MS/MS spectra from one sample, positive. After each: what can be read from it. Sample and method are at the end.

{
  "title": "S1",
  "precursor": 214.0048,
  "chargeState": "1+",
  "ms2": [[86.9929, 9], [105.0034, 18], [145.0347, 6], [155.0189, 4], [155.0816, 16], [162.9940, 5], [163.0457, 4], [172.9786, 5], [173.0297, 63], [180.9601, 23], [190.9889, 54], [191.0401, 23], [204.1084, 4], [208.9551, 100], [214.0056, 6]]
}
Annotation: Likely inorganic or metal-containing ion. tR 15 s.

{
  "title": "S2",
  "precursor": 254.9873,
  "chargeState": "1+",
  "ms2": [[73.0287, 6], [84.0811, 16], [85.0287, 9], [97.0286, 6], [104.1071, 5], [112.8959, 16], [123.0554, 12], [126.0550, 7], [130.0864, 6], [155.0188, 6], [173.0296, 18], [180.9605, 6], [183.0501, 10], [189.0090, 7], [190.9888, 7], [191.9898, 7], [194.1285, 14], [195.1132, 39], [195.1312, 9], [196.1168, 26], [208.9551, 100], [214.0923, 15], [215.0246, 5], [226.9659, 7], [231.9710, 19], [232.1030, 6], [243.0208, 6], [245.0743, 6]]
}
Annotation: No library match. No confident formula. tR 16 s.

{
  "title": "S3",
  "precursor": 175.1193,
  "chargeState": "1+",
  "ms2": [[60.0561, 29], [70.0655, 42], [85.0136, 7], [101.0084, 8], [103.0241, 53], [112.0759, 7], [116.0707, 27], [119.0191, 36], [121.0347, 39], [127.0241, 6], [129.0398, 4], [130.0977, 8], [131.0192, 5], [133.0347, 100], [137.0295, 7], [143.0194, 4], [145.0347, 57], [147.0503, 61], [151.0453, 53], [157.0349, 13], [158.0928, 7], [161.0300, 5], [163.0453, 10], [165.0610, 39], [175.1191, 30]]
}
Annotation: Ion formula C6H15N4O2+; adduct and structure open. tR 17 s.

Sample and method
Organism: Homo sapiens
Mass spectrometer: Q Exactive
Treatment: bacteriophage therapy with antibiotics
Time: day 33
Clinical group: Staphylococcus aureus device infection
Method: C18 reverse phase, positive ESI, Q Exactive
Material: feces swab
Extract: ethanol-water (9:1)
Study: Bacteriophage
Repository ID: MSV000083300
